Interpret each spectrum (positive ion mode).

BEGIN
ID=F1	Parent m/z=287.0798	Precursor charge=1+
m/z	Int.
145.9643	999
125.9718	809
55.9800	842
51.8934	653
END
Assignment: Best ion formula, uncertain: C12H16ClN2O4+. RT = 168 s.
Possible structures for C12H12ClNO4 [M+NH4]+ (probability): Eclazolast, CCOCCOC(=O)c1nc2cc(Cl)ccc2o1 (0.30); other (0.70)

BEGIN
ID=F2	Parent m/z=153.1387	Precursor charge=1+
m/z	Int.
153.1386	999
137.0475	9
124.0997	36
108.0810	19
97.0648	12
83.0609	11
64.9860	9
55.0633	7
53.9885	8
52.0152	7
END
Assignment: Mass differences fit C2H7N to 108.0810. Composition C9H17N2+; not identified further. This scan alone may not settle the call. RT = 169 s

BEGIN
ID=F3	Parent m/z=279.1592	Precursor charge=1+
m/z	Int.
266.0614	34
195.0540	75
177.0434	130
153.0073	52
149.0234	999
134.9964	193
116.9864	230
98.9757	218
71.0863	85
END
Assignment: [M+H]+ of C16H22O4; best candidate, uncertain: MEHP, CCCCC(CC)COC(=O)c1ccccc1C(=O)O. Class: Benzene and substituted derivatives. RT = 169 s.
Possible structures for C16H22O4 [M+H]+ (probability): MEHP, CCCCC(CC)COC(=O)c1ccccc1C(=O)O (0.54); Dibutyl phthalate, CCCCOC(=O)c1ccccc1C(=O)OCCCC (0.08); Octyl hydrogen phthalate, CCCCCCCCOC(=O)c1ccccc1C(=O)O (0.06); Diisobutyl phthalate, CC(C)COC(=O)c1ccccc1C(=O)OCC(C)C (0.04); other (0.28)

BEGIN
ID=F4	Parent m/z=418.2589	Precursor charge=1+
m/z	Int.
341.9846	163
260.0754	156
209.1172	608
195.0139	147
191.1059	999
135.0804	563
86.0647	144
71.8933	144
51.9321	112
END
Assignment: Composition C24H36NO5+; not identified further. This scan alone may not settle the call. RT = 169 s

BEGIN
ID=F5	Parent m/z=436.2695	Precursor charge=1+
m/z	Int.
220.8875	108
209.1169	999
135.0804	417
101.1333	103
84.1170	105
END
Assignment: Best ion formula, uncertain: C24H38NO6+. RT = 170 s

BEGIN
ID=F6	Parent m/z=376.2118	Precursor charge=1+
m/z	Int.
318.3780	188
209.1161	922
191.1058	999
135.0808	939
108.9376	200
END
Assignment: Composition C21H30NO5+; not identified further. This scan alone may not settle the call. RT = 170 s

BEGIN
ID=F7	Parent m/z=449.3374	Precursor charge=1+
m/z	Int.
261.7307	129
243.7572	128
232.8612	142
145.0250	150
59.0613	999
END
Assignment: Best ion formula, uncertain: C26H45N2O4+. RT = 170 s

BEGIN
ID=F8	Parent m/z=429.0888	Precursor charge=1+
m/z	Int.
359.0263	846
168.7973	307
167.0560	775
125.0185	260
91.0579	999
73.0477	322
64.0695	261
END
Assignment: Reads as siloxane background ion. RT = 170 s

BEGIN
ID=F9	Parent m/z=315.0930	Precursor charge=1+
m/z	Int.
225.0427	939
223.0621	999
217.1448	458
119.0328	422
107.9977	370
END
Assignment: Reads as siloxane background ion. This scan alone may not settle the call. RT = 170 s

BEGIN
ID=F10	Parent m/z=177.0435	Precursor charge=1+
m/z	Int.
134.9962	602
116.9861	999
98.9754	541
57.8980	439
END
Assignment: Likely calcium adduct ion: CaC5H13O4+. RT = 171 s

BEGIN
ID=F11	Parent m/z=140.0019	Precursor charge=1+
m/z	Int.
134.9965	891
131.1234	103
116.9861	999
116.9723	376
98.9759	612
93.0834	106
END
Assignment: Reads as inorganic or metal-containing ion. The spectrum may be mixed. RT = 171 s

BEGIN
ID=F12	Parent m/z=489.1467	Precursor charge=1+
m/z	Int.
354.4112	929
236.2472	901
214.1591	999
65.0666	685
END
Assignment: [M+H]+ of C24H26Cl2N4O3, probably Clc1ccc(C2(Cn3ccnc3)OCC(COc3ccc(N4CCNCC4)cc3)O2)c(Cl)c1. Much of the strong signal is not assigned to this ion. RT = 171 s

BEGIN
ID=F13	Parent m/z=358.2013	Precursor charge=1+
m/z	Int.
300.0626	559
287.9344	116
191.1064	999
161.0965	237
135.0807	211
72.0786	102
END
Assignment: [M+NH4]+ of C21H24O4, probably Bisphenol A diglycidyl ether, CC(C)(c1ccc(OCC2CO2)cc1)c1ccc(OCC2CO2)cc1. Class: Benzene and substituted derivatives. RT = 172 s.
Possible structures for C21H24O4 [M+NH4]+ (probability): Bisphenol A diglycidyl ether, CC(C)(c1ccc(OCC2CO2)cc1)c1ccc(OCC2CO2)cc1 (0.85); other (0.15)

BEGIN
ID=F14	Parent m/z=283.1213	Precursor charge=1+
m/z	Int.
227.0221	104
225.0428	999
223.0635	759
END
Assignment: Reads as siloxane background ion. RT = 172 s

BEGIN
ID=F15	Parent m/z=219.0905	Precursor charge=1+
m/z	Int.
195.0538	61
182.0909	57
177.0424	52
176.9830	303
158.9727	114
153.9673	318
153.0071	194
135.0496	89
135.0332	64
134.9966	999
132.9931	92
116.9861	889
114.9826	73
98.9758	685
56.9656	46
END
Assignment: Likely calcium adduct ion: CaC8H19O4+. RT = 172 s

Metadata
Species: Homo sapiens
Instrument: Thermo Scientific Q Exactive Orbitrap
Study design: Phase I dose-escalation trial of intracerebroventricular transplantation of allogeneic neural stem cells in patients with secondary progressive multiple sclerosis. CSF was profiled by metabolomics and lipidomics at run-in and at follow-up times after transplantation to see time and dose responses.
This injection: material: cerebrospinal fluid; clinical group: secondary progressive multiple sclerosis; method: lipidomics positive mode; time: 1 month after transplantation; treatment: intracerebroventricular transplantation of allogeneic neural stem cells
Study: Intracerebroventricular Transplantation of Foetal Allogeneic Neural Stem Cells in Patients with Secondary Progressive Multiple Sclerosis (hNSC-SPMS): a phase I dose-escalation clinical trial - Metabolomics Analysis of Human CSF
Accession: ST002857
